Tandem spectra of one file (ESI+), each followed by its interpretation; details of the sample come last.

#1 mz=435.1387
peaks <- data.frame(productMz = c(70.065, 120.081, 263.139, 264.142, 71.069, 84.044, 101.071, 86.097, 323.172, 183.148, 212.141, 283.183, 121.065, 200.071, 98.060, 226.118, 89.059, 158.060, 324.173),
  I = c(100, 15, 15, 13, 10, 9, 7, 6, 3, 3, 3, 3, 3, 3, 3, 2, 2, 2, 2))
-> Low-mass fragments fit 120.081 C8H10N+, 101.071 C4H9N2O+, 86.097 C5H12N+, 84.044 C4H6NO+, 70.065 C4H8N+. Commonly read as 120.081 (phenylalanine immonium), 70.065 (proline immonium), though other structures fit. No formula scored well. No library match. It comes off at 195 s.

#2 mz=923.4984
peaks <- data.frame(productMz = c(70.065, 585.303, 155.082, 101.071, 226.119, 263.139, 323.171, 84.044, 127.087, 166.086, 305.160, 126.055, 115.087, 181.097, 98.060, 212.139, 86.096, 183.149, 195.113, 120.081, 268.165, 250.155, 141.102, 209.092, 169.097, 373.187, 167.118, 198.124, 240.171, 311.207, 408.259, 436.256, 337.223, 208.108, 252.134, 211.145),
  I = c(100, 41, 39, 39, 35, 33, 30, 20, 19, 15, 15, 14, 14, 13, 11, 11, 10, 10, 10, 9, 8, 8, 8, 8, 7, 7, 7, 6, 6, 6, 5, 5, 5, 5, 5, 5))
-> C45H67N10O11+; most likely C45H66N10O11 as [M+H]+. No structure assigned. It comes off at 199 s.
Peak formulas, by exact mass: 70.065: C4H8N+; 84.044: C4H6NO+; 86.096: C5H12N+; 98.060: C5H8NO+; 101.071: C4H9N2O+; 115.087: C5H11N2O+; 120.081: C8H10N+; 126.055: C6H8NO2+; 127.087: C6H11N2O+; 141.102: C7H13N2O+; 155.082: C7H11N2O2+; 166.086: C9H12NO2+; 167.118: C9H15N2O+; 169.097: C8H13N2O2+; 181.097: C9H13N2O2+; 183.149: C10H19N2O+; 195.113: C10H15N2O2+; 198.124: C9H16N3O2+; 208.108: C10H14N3O2+; 209.092: C10H13N2O3+; 211.145: C11H19N2O2+; 212.139: C10H18N3O2+; 226.119: C10H16N3O3+; 240.171: C12H22N3O2+; 250.155: C13H20N3O2+; 252.134: C12H18N3O3+; 263.139: C14H19N2O3+; 268.165: C13H22N3O3+

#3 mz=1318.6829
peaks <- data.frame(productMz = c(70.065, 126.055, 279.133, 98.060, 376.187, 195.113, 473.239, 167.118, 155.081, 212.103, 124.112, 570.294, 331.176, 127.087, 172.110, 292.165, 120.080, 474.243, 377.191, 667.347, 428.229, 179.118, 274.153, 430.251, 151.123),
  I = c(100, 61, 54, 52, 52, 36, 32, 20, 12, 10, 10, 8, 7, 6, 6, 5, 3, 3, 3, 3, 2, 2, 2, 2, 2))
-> Low-mass fragments fit 124.112 C8H14N+, 70.065 C4H8N+. Commonly read as 70.065 (proline immonium), though other structures fit. No formula scored well. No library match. It comes off at 204 s.

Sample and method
Organism: Homo sapiens
Instrument: Q Exactive
Extract: 80% methanol
Material: saliva
Time: 12:00 h
Data set: SEED - Saliva Dataset
